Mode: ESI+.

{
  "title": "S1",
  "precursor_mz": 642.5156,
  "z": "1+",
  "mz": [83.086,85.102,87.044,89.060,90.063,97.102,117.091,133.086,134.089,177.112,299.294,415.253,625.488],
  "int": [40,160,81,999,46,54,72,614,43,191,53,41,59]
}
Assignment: Tentatively CCCCCCCCCCCCCCCOCCOCCOCCOCCOCCOCCOCCOCCOCCO or a related isomer (C33H68O10, [M+NH4]+). Likely class: Organooxygen compounds. Estimated probability 0.52. Retention 5.9 min.
Peak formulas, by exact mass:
83.086 = C6H11+
85.102 = C6H13+
87.044 = C4H7O2+
89.060 = C4H9O2+
97.102 = C7H13+
117.091 = C6H13O2+
133.086 = C6H13O3+
177.112 = C8H17O4+
299.294 = C19H39O2+
415.253 = C18H39O10+
625.488 = C33H69O10+ (NH3 lost)
Structure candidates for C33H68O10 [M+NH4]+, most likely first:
CCCCCCCCCCCCCCCOCCOCCOCCOCCOCCOCCOCCOCCOCCO, p=52%
other, p=48%

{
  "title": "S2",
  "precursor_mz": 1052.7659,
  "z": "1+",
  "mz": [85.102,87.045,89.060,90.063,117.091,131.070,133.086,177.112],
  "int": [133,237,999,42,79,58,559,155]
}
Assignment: Tentatively CCCCCCCCCCCCCCCCOCCOCCOCCOCCOCCOCCOCCOCCOCCOCCOCCOCCOCCOCCOCCOCCOCCOCCO or a related isomer (C52H106O19, [M+NH4]+). Likely class: Organooxygen compounds. Estimated probability 0.68. Retention 5.9 min.
Peak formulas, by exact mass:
85.102 = C6H13+
87.045 = C4H7O2+
89.060 = C4H9O2+
117.091 = C6H13O2+
131.070 = C6H11O3+
133.086 = C6H13O3+
177.112 = C8H17O4+
Structure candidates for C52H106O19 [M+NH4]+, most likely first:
CCCCCCCCCCCCCCCCOCCOCCOCCOCCOCCOCCOCCOCCOCCOCCOCCOCCOCCOCCOCCOCCOCCOCCO, p=68%
other, p=32%

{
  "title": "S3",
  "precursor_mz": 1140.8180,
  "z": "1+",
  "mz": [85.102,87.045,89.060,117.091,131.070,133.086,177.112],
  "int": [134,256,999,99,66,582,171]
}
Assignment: Tentatively Polyethylene glycol cetyl ether, CCCCCCCCCCCCCCCCOCCOCCOCCOCCOCCOCCOCCOCCOCCOCCOCCOCCOCCOCCOCCOCCOCCOCCOCCOCCO or a related isomer (C56H114O21, [M+NH4]+). Estimated probability 0.51. Retention 5.9 min.
Peak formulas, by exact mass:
85.102 = C6H13+
87.045 = C4H7O2+
89.060 = C4H9O2+
117.091 = C6H13O2+
131.070 = C6H11O3+
133.086 = C6H13O3+
177.112 = C8H17O4+
Structure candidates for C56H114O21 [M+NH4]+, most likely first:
Polyethylene glycol cetyl ether, CCCCCCCCCCCCCCCCOCCOCCOCCOCCOCCOCCOCCOCCOCCOCCOCCOCCOCCOCCOCCOCCOCCOCCOCCOCCO, p=37%
other, p=63%

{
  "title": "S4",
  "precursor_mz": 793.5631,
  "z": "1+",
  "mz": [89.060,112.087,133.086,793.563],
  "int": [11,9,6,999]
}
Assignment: Tentatively CCCCCCCCCCCCCCCCOCCOCCOCCOCCOCCOCCOCCOCCOCCOCCOCCOCCO or a related isomer (C40H82O13, [M+Na]+). Likely class: Organooxygen compounds. Another ion of the same compound would help confirm this. Estimated probability 0.51. Retention 5.9 min.
Peak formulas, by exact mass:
89.060 = C4H9O2+
133.086 = C6H13O3+
793.563 = C40H82NaO13+ (precursor)

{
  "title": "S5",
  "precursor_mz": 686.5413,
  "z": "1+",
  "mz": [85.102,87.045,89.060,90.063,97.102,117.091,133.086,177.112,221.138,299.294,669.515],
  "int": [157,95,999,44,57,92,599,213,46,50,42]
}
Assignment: Tentatively CCCCCCCCCCCCCCCOCCOCCOCCOCCOCCOCCOCCOCCOCCOCCO or a related isomer (C35H72O11, [M+NH4]+). Estimated probability 0.52. Retention 5.9 min.
Peak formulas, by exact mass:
85.102 = C6H13+
87.045 = C4H7O2+
89.060 = C4H9O2+
97.102 = C7H13+
117.091 = C6H13O2+
133.086 = C6H13O3+
177.112 = C8H17O4+
221.138 = C10H21O5+
299.294 = C19H39O2+
669.515 = C35H73O11+ (NH3 lost)
Structure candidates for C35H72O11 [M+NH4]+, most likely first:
CCCCCCCCCCCCCCCOCCOCCOCCOCCOCCOCCOCCOCCOCCOCCO, p=40%
other, p=60%

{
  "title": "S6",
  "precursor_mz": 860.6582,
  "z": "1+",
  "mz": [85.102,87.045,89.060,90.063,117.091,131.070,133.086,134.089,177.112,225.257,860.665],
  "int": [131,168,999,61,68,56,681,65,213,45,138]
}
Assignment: Fragments with one fitting formula: 133.086 C6H13O3+, 131.070 C6H11O3+, 117.091 C6H13O2+, 89.060 C4H9O2+, 87.045 C4H7O2+, 85.102 C6H13+. Commonly read as 133.086 (polyethylene glycol unit), 89.060 (polyethylene glycol unit), though other structures fit. Formula: undetermined. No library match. Retention 5.9 min.

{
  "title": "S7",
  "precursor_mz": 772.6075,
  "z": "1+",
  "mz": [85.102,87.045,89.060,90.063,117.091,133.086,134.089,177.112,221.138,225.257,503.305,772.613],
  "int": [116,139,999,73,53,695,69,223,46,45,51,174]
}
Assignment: Fragments with one fitting formula: 133.086 C6H13O3+, 117.091 C6H13O2+, 89.060 C4H9O2+, 87.045 C4H7O2+, 85.102 C6H13+. Commonly read as 133.086 (polyethylene glycol unit), 89.060 (polyethylene glycol unit), though other structures fit. Formula: undetermined. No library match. Retention 5.9 min.

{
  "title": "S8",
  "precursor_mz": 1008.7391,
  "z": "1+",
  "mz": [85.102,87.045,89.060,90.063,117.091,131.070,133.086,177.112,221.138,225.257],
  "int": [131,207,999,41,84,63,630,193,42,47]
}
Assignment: Tentatively CCCCCCCCCCCCCCCCOCCOCCOCCOCCOCCOCCOCCOCCOCCOCCOCCOCCOCCOCCOCCOCCOCCO or a related isomer (C50H102O18, [M+NH4]+). Estimated probability 0.56. Retention 5.9 min.
Peak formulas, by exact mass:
85.102 = C6H13+
87.045 = C4H7O2+
89.060 = C4H9O2+
117.091 = C6H13O2+
131.070 = C6H11O3+
133.086 = C6H13O3+
177.112 = C8H17O4+
221.138 = C10H21O5+
225.257 = C16H33+
Structure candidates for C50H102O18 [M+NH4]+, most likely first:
CCCCCCCCCCCCCCCCOCCOCCOCCOCCOCCOCCOCCOCCOCCOCCOCCOCCOCCOCCOCCOCCOCCO, p=56%
other, p=44%

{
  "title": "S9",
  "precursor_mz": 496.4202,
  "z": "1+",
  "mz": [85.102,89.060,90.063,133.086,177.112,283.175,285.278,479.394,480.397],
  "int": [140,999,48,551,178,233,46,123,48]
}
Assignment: Ion C26H58NO7+, likely [M+NH4]+ of C26H54O7; structure open. Estimated probability 0.88. Retention 5.8 min.
Peak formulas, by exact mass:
85.102 = C6H13+
283.175 = C12H27O7+
479.394 = C26H55O7+ (NH3 lost)
Structure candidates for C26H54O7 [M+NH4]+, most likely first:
3,6,9,12,15,18-Hexaoxadotriacontan-1-ol, CCCCCCCCCCCCCCOCCOCCOCCOCCOCCOCCO, p=30%
CCCCCCCCCCCCC(C)OCCOCCOCCOCCOCCOCCO (in silico), p=7%
other, p=63%

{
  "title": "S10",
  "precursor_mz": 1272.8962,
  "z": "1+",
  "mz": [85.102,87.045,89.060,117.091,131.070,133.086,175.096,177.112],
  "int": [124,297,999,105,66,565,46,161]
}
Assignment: Tentatively CCCCCCCCCCCCCCCCOCCOCCOCCOCCOCCOCCOCCOCCOCCOCCOCCOCCOCCOCCOCCOCCOCCOCCOCCOCCOCCOCCOCCO or a related isomer (C62H126O24, [M+NH4]+). Estimated probability 0.51. Retention 5.9 min.
Peak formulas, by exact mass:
85.102 = C6H13+
87.045 = C4H7O2+
89.060 = C4H9O2+
117.091 = C6H13O2+
131.070 = C6H11O3+
133.086 = C6H13O3+
175.096 = C8H15O4+
177.112 = C8H17O4+
Structure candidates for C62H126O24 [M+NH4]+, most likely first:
CCCCCCCCCCCCCCCCOCCOCCOCCOCCOCCOCCOCCOCCOCCOCCOCCOCCOCCOCCOCCOCCOCCOCCOCCOCCOCCOCCOCCO, p=34%
other, p=66%

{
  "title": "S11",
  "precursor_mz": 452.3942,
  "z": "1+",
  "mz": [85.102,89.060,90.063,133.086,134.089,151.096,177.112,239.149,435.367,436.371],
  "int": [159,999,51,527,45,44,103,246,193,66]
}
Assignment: Tentatively CCCCCCCCCCCCCCOCCOCCOCCOCCOCCO or a related isomer (C24H50O6, [M+NH4]+). Likely class: Organooxygen compounds. Estimated probability 0.55. Retention 5.8 min.
Peak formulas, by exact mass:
85.102 = C6H13+
151.096 = C6H15O4+
239.149 = C10H23O6+
435.367 = C24H51O6+ (NH3 lost)
Structure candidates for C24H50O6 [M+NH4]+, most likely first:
CCCCCCCCCCCCCCOCCOCCOCCOCCOCCO, p=55%
other, p=45%

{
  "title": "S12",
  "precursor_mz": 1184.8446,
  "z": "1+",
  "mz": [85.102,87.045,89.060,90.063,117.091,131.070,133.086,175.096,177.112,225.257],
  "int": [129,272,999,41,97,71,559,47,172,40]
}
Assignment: Ion C58H122NO22+, likely [M+NH4]+ of C58H118O22; structure open. Estimated probability 0.75. Retention 5.9 min.
Peak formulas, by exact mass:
85.102 = C6H13+
87.045 = C4H7O2+
89.060 = C4H9O2+
117.091 = C6H13O2+
131.070 = C6H11O3+
133.086 = C6H13O3+
175.096 = C8H15O4+
177.112 = C8H17O4+
225.257 = C16H33+
Structure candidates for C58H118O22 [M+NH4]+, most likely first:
CCCCCCCCCCCCCCCCOCCOCCOCCOCCOCCOCCOCCOCCOCCOCCOCCOCCOCCOCCOCCOCCOCCOCCOCCOCCOCCO, p=21%
other, p=79%

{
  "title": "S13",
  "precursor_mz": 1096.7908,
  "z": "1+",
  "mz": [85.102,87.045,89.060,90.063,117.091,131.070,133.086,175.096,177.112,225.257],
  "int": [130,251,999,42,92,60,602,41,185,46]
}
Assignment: Tentatively CCCCCCCCCCCCCCCCOCCOCCOCCOCCOCCOCCOCCOCCOCCOCCOCCOCCOCCOCCOCCOCCOCCOCCOCCO or a related isomer (C54H110O20, [M+NH4]+). Estimated probability 0.51. Retention 5.9 min.
Peak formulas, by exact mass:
85.102 = C6H13+
87.045 = C4H7O2+
89.060 = C4H9O2+
117.091 = C6H13O2+
131.070 = C6H11O3+
133.086 = C6H13O3+
175.096 = C8H15O4+
177.112 = C8H17O4+
225.257 = C16H33+
Structure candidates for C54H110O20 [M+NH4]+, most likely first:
CCCCCCCCCCCCCCCCOCCOCCOCCOCCOCCOCCOCCOCCOCCOCCOCCOCCOCCOCCOCCOCCOCCOCCOCCO, p=36%
other, p=64%

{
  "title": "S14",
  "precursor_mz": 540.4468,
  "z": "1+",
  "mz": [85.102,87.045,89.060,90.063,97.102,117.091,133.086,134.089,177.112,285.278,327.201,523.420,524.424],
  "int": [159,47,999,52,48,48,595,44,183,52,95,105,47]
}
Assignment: Tentatively CCCCCCCCCCCCCCOCCOCCOCCOCCOCCOCCOCCO or a related isomer (C28H58O8, [M+NH4]+). Likely class: Organooxygen compounds. Estimated probability 0.53. Retention 5.8 min.
Peak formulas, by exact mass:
85.102 = C6H13+
87.045 = C4H7O2+
97.102 = C7H13+
117.091 = C6H13O2+
285.278 = C18H37O2+
327.201 = C14H31O8+
523.420 = C28H59O8+ (NH3 lost)
Structure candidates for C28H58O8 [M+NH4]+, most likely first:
CCCCCCCCCCCCCCOCCOCCOCCOCCOCCOCCOCCO, p=53%
other, p=47%

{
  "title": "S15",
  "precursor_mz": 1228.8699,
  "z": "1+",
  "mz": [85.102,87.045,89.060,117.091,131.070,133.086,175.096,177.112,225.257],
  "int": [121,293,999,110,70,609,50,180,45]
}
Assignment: Ion C60H126NO23+, likely [M+NH4]+ of C60H122O23; structure open. Estimated probability 0.75. Retention 5.9 min.
Peak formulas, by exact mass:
85.102 = C6H13+
87.045 = C4H7O2+
89.060 = C4H9O2+
117.091 = C6H13O2+
131.070 = C6H11O3+
133.086 = C6H13O3+
175.096 = C8H15O4+
177.112 = C8H17O4+
225.257 = C16H33+
Structure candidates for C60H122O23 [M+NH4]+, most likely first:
CCCCCCCCCCCCCCCCOCCOCCOCCOCCOCCOCCOCCOCCOCCOCCOCCOCCOCCOCCOCCOCCOCCOCCOCCOCCOCCOCCO, p=34%
CCCCCCCCCCCCCCC(C)OCCOCCOCCOCCOCCOCCOCCOCCOCCOCCOCCOCCOCCOCCOCCOCCOCCOCCOCCOCCOCCOCCO (in silico), p=3%
other, p=63%

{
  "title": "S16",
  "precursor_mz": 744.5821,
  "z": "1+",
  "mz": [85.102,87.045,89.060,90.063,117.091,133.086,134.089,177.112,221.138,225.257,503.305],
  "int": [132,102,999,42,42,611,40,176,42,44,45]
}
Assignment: Tentatively CCCCCCCCCCCCCCCCOCCOCCOCCOCCOCCOCCOCCOCCOCCOCCOCCO or a related isomer (C38H78O12, [M+NH4]+). Likely class: Organooxygen compounds. Estimated probability 0.62. Retention 5.9 min.
Peak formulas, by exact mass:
85.102 = C6H13+
87.045 = C4H7O2+
89.060 = C4H9O2+
117.091 = C6H13O2+
133.086 = C6H13O3+
177.112 = C8H17O4+
221.138 = C10H21O5+
225.257 = C16H33+
503.305 = C22H47O12+
Structure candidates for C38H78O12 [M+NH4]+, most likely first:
CCCCCCCCCCCCCCCCOCCOCCOCCOCCOCCOCCOCCOCCOCCOCCOCCO, p=62%
other, p=38%

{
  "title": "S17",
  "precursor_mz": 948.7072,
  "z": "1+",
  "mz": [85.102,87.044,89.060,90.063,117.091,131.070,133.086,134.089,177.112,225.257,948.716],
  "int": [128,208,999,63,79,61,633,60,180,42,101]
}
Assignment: Fragments with one fitting formula: 133.086 C6H13O3+, 131.070 C6H11O3+, 117.091 C6H13O2+, 89.060 C4H9O2+, 87.044 C4H7O2+, 85.102 C6H13+. Commonly read as 133.086 (polyethylene glycol unit), 89.060 (polyethylene glycol unit), though other structures fit. Formula: undetermined. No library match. Retention 5.9 min.

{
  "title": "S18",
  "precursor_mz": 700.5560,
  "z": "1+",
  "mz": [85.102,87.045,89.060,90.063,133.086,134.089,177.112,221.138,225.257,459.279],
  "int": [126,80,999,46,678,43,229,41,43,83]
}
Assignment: Tentatively CCCCCCCCCCCCCCCCOCCOCCOCCOCCOCCOCCOCCOCCOCCOCCO or a related isomer (C36H74O11, [M+NH4]+). Likely class: Organooxygen compounds. Estimated probability 0.50. Retention 6.0 min.
Peak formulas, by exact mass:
85.102 = C6H13+
87.045 = C4H7O2+
89.060 = C4H9O2+
133.086 = C6H13O3+
177.112 = C8H17O4+
221.138 = C10H21O5+
225.257 = C16H33+
459.279 = C20H43O11+
Structure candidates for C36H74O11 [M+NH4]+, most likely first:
CCCCCCCCCCCCCCCCOCCOCCOCCOCCOCCOCCOCCOCCOCCOCCO, p=50%
other, p=50%

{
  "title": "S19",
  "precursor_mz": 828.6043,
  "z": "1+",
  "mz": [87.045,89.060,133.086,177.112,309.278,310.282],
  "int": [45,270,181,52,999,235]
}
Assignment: Tentatively CCCCCCCCC=CCCCCCCCC(=O)OCCOCCOCCOCCOCCOCCOCCOCCOCCOCCOCCOCCO or a related isomer (C42H82O14, [M+NH4]+). Estimated probability 0.68. Retention 5.8 min.
Peak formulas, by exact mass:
87.045 = C4H7O2+
89.060 = C4H9O2+
133.086 = C6H13O3+
177.112 = C8H17O4+
309.278 = C20H37O2+
Structure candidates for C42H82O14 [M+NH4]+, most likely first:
CCCCCCCCC=CCCCCCCCC(=O)OCCOCCOCCOCCOCCOCCOCCOCCOCCOCCOCCOCCO, p=68%
other, p=32%

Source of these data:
Source given for the study: environmental samples
Instrument: Q Exactive
This injection: setting: roommates apartment; extract: 50% ethanol swab; material: surface swab
Study: MS Human Habitat Group 4
